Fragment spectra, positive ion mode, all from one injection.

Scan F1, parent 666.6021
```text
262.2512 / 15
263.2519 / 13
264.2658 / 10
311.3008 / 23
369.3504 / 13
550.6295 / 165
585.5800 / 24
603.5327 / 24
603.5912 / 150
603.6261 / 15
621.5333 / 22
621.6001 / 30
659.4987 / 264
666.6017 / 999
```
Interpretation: Best ion formula, uncertain: C41H80NO5+. (p = 0.59). Retention 488 s.
Peak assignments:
666.6017 C41H80NO5+ precursor
603.5327 C39H71O4+ (C2H9NO lost)
585.5800 C37H77O4+ (C4H3NO lost)
550.6295 C38H80N+ (C3O5 lost)
262.2512 C18H32N+

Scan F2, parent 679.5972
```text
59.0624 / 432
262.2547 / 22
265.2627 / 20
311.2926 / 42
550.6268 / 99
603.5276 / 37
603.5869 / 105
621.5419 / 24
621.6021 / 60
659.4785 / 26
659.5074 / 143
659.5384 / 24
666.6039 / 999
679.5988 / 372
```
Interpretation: Reads as inorganic or metal-containing ion. This scan alone may not settle the call. (p = 0.78). Retention 488 s.

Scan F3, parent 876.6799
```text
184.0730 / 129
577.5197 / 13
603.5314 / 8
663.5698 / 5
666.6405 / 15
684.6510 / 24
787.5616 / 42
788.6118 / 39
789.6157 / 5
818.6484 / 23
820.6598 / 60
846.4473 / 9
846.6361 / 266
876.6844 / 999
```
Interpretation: A weak lead: PC O-44:6, C52H94NO7P, [M+H]+. This scan alone may not settle the call. (p = 0.67). Retention 489 s.
Peak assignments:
876.6844 C52H95NO7P+ precursor
846.6361 C50H89NO7P+ (C2H6 lost)
820.6598 C49H91NO6P+ (C3H4O lost)
788.6118 C51H83NO3P+ (CH12O4 lost)
666.6405 C42H84NO4+
577.5197 C37H69O4+
184.0730 C5H15NO4P+

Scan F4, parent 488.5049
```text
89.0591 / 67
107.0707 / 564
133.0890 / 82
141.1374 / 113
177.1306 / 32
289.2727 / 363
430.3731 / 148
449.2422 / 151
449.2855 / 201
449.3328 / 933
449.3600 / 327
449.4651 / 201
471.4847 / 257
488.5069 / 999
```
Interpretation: Composition C30H66NO3+; not identified further. This scan alone may not settle the call. Retention 490 s.

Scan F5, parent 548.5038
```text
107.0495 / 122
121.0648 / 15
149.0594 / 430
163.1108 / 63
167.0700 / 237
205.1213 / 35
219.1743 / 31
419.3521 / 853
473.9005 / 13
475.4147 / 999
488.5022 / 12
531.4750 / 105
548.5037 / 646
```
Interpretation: [M+NH4]+ of C35H62O3; probably Irganox 1076, CCCCCCCCCCCCCCCCCCOC(=O)CCc1cc(C(C)(C)C)c(O)c(C(C)(C)C)c1 or a near isomer. Likely class: Fatty Acyls. (p = 0.77). Retention 490 s.
Ranked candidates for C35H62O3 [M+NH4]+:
Irganox 1076, CCCCCCCCCCCCCCCCCCOC(=O)CCc1cc(C(C)(C)C)c(O)c(C(C)(C)C)c1: 77%
octadecyl 3-(2,3-ditert-butyl-4-hydroxyphenyl)propanoate, CCCCCCCCCCCCCCCCCCOC(=O)CCc1ccc(O)c(C(C)(C)C)c1C(C)(C)C: 3%
other: 20%
Peak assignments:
548.5037 C35H66NO3+ precursor
531.4750 C35H63O3+ (NH3 lost)
475.4147 C31H55O3+ (C4H11N lost)
419.3521 C27H47O3+ (C8H19N lost)
167.0700 C9H11O3+
163.1108 C11H15O+
149.0594 C9H9O2+
107.0495 C7H7O+

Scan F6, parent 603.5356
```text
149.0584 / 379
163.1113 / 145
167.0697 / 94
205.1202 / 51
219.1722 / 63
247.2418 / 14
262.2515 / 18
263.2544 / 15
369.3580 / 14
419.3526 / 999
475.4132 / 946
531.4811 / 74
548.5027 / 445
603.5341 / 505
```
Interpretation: Best ion formula, uncertain: C39H71O4+. Another ion of the same compound would help confirm this. (p = 0.68). Retention 491 s.
Peak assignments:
603.5341 C39H71O4+ precursor
475.4132 C31H55O3+ (C8H16O lost)
419.3526 C27H47O3+ (C12H24O lost)
167.0697 C9H11O3+
163.1113 C11H15O+
149.0584 C9H9O2+

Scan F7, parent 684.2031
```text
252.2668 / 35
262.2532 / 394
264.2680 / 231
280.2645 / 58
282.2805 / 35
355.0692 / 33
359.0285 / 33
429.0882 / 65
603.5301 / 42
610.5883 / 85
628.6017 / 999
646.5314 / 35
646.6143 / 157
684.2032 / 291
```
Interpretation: Reads as siloxane background ion. This scan alone may not settle the call. (p = 0.93). Retention 491 s.

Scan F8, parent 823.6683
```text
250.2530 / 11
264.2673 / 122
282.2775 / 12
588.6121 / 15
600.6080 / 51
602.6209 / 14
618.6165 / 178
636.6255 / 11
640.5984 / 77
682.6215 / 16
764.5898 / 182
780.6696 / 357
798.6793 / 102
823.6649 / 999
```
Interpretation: Composition C46H93N2NaO6P+; not identified further. This scan alone may not settle the call. (p = 0.92). Retention 491 s.
Peak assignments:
823.6649 C46H93N2NaO6P+ precursor
764.5898 C43H84NNaO6P+ (C3H9N lost)

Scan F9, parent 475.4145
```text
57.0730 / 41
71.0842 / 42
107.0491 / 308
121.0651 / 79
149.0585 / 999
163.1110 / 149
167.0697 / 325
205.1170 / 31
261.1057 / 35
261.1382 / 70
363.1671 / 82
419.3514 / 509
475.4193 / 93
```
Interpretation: [M+H]+ of C31H54O3; a weak lead is octadecyl 3-(3-tert-butyl-4-hydroxyphenyl)propanoate, CCCCCCCCCCCCCCCCCCOC(=O)CCc1ccc(O)c(C(C)(C)C)c1 or something close to it. Likely class: Fatty Acyls. (p = 0.58). Retention 493 s.
Ranked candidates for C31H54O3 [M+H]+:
octadecyl 3-(3-tert-butyl-4-hydroxyphenyl)propanoate, CCCCCCCCCCCCCCCCCCOC(=O)CCc1ccc(O)c(C(C)(C)C)c1: 58%
tetradecyl 3-(3,5-ditert-butyl-4-hydroxyphenyl)propanoate, CCCCCCCCCCCCCCOC(=O)CCc1cc(C(C)(C)C)c(O)c(C(C)(C)C)c1: 6%
octadecan-2-yl 3-(3-tert-butyl-4-hydroxyphenyl)propanoate, CCCCCCCCCCCCCCCCC(C)OC(=O)CCc1ccc(O)c(C(C)(C)C)c1: 4%
octadecyl 3-(2-tert-butyl-4-hydroxyphenyl)propanoate, CCCCCCCCCCCCCCCCCCOC(=O)CCc1ccc(O)cc1C(C)(C)C: 4%
other: 28%
Peak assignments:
475.4193 C31H55O3+ precursor
419.3514 C27H47O3+ (C4H8 lost)
167.0697 C9H11O3+
163.1110 C11H15O+
149.0585 C9H9O2+
121.0651 C8H9O+
107.0491 C7H7O+

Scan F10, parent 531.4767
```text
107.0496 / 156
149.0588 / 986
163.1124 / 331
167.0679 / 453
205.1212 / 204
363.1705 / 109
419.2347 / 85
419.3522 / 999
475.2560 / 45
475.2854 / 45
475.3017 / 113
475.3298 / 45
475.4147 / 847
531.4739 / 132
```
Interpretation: [M+H]+ of C35H62O3; probably Irganox 1076, CCCCCCCCCCCCCCCCCCOC(=O)CCc1cc(C(C)(C)C)c(O)c(C(C)(C)C)c1 or a near isomer. (p = 0.76). Retention 493 s.
Ranked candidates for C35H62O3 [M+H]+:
Irganox 1076, CCCCCCCCCCCCCCCCCCOC(=O)CCc1cc(C(C)(C)C)c(O)c(C(C)(C)C)c1: 76%
other: 24%
Peak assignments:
531.4739 C35H63O3+ precursor
475.4147 C31H55O3+ (C4H8 lost)
419.3522 C27H47O3+ (C8H16 lost)
205.1212 C13H17O2+
163.1124 C11H15O+
149.0588 C9H9O2+
107.0496 C7H7O+

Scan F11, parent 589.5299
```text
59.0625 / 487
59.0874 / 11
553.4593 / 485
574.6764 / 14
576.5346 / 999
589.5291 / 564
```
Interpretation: Composition C37H69N2O3+; not identified further. Another ion of the same compound would help confirm this. Much of the strong signal is not assigned to this ion. Retention 493 s.

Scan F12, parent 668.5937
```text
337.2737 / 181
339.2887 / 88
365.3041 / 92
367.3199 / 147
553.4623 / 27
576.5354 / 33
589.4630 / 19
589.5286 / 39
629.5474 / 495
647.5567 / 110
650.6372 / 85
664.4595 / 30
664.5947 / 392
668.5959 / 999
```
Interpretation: Composition C42H79NNaO3+; not identified further. This scan alone may not settle the call. Retention 494 s.

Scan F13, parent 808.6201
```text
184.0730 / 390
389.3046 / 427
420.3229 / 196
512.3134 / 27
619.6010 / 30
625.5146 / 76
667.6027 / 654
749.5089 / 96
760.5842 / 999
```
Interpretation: Best ion formula, uncertain: C47H87NO7P+. (p = 0.64). Retention 494 s.
Peak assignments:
667.6027 C45H79O3+ (C2H8NO4P lost)
389.3046 C25H41O3+
184.0730 C5H15NO4P+

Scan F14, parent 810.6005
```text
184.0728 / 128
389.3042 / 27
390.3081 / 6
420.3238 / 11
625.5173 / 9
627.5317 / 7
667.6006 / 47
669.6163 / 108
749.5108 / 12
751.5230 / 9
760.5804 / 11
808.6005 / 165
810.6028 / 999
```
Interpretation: Best ion formula, uncertain: C46H85NO8P+. Likely class: Glycerophospholipids. (p = 0.83). Retention 494 s.
Peak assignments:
760.5804 C42H83NO8P+ (C4H2 lost)
751.5230 C43H76O8P+ (C3H9N lost)
669.6163 C45H81O3+ (CH4NO5P lost)
667.6006 C45H79O3+ (CH6NO5P lost)
627.5317 C41H71O4+ (C5H14NO4P lost)
389.3042 C25H41O3+
184.0728 C5H15NO4P+

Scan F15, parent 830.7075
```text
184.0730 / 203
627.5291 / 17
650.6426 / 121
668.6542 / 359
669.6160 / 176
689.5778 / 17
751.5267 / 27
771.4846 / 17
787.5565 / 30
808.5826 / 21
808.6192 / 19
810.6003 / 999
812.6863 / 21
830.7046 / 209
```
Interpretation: Best ion formula, uncertain: C48H96NO9+. Retention 494 s.

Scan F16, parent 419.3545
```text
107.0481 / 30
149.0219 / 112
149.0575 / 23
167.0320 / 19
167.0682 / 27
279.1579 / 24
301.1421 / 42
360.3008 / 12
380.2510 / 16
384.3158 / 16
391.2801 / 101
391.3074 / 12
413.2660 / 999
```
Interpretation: Best ion formula, uncertain: C27H47O3+. This scan alone may not settle the call. Much of the strong signal is not assigned to this ion. Retention 495 s.

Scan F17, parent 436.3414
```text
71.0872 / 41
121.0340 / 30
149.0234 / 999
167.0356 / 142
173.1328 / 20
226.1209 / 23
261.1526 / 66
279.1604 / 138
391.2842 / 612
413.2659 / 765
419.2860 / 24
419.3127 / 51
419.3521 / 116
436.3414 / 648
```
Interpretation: Ion C26H46NO4+, likely [M+NH4]+ of C26H42O4; structure open. This scan alone may not settle the call. (p = 0.88). Retention 496 s.
Peak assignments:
436.3414 C26H46NO4+ precursor
419.3127 C26H43O4+ (NH3 lost)
391.2842 C24H39O4+ (C2H7N lost)
279.1604 C16H23O4+ (C10H23N lost)
149.0234 C8H5O3+

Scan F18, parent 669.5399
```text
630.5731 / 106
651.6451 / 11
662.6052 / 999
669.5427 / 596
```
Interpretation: Best ion formula, uncertain: C41H74NaO5+. Another ion of the same compound would help confirm this. Much of the strong signal is not assigned to this ion. Retention 497 s.

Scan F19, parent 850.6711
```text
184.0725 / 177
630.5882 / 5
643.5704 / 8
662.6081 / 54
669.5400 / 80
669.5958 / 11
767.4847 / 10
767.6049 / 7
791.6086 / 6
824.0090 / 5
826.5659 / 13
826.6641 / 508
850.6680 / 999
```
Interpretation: Best ion formula, uncertain: C50H93NO7P+. Retention 497 s.

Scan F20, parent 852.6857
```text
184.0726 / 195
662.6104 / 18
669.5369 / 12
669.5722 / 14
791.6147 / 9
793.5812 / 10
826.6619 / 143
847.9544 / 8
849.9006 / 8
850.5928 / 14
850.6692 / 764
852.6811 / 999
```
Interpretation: Best ion formula, uncertain: C50H95NO7P+. This scan alone may not settle the call. Retention 497 s.

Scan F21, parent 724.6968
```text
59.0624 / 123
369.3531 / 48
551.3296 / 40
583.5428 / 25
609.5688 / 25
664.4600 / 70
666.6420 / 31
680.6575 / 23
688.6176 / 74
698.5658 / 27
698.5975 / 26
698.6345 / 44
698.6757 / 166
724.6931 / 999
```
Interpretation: Best ion formula, uncertain: C49H90NO2+. Retention 500 s.

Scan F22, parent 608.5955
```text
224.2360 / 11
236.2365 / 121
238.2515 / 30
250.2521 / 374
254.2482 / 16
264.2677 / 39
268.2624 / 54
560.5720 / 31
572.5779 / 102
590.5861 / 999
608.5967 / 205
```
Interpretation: A weak lead: Cer 39:1;O2, C39H77NO3, [M+H]+. (p = 0.61). Retention 501 s.
Peak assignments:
608.5967 C39H78NO3+ precursor
590.5861 C39H76NO2+ (H2O lost)
572.5779 C39H74NO+ (2 H2O lost)
268.2624 C17H34NO+
250.2521 C17H32N+
236.2365 C16H30N+

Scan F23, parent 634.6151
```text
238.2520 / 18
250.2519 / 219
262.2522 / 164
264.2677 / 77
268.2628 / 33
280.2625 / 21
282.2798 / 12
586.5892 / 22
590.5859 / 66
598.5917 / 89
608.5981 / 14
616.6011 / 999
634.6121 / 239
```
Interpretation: Ion C41H80NO3+, likely [M+H]+ of C41H79NO3; structure open. Likely class: Sphingolipids. (p = 0.99). Retention 502 s.
Peak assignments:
634.6121 C41H80NO3+ precursor
616.6011 C41H78NO2+ (H2O lost)
598.5917 C41H76NO+ (2 H2O lost)
590.5859 C39H76NO2+ (C2H4O lost)
264.2677 C18H34N+
262.2522 C18H32N+
250.2519 C17H32N+

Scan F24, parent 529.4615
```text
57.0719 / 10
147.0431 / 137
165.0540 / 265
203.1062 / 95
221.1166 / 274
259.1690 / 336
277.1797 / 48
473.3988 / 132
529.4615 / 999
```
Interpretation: [M+H]+ of C35H60O3; a weak lead is CCCCCCCCCCCCCCCCCCOC(=O)C=Cc1cc(C(C)(C)C)c(O)c(C(C)(C)C)c1 or something close to it. (p = 0.67). Retention 503 s.
Ranked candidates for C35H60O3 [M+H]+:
CCCCCCCCCCCCCCCCCCOC(=O)C=Cc1cc(C(C)(C)C)c(O)c(C(C)(C)C)c1: 67%
other: 33%
Peak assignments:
529.4615 C35H61O3+ precursor
473.3988 C31H53O3+ (C4H8 lost)
277.1797 C17H25O3+
259.1690 C17H23O2+
221.1166 C13H17O3+
203.1062 C13H15O2+
165.0540 C9H9O3+
147.0431 C9H7O2+

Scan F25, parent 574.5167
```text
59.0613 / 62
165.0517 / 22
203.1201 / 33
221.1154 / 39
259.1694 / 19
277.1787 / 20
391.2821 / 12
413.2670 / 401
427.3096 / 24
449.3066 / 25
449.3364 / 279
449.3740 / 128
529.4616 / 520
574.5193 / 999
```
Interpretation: Composition C37H68NO3+; not identified further. This scan alone may not settle the call. Retention 506 s.

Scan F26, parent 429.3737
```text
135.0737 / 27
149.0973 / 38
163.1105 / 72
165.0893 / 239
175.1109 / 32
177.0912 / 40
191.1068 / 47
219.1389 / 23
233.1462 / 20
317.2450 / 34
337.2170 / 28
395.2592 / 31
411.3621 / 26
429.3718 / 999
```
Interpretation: Composition C29H49O2+; not identified further. Retention 508 s.

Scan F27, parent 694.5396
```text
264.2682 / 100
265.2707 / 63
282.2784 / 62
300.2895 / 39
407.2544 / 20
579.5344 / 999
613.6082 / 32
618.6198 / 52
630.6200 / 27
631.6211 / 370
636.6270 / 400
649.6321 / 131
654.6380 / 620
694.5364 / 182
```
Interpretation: Reads as inorganic or metal-containing ion. (p = 0.80). Retention 509 s.

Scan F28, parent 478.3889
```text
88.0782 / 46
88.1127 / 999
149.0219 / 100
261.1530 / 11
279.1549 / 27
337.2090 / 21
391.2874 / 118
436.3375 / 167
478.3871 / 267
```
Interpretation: Best ion formula, uncertain: C29H52NO4+. Likely class: Steroids and steroid derivatives. This scan alone may not settle the call. (p = 0.74). Retention 510 s.
Peak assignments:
478.3871 C29H52NO4+ precursor
88.1127 C5H14N+

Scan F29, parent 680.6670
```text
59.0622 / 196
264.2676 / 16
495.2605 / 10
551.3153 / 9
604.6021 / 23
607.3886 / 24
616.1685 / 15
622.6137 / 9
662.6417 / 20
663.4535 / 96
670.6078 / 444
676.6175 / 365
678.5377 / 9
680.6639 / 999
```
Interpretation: Reads as inorganic or metal-containing ion. This scan alone may not settle the call. (p = 0.77). Retention 512 s.

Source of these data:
Source: Mus musculus
This injection: time: 10 months; treatment: maternal Western high-fat diet, no BPA; material: plasma
Title: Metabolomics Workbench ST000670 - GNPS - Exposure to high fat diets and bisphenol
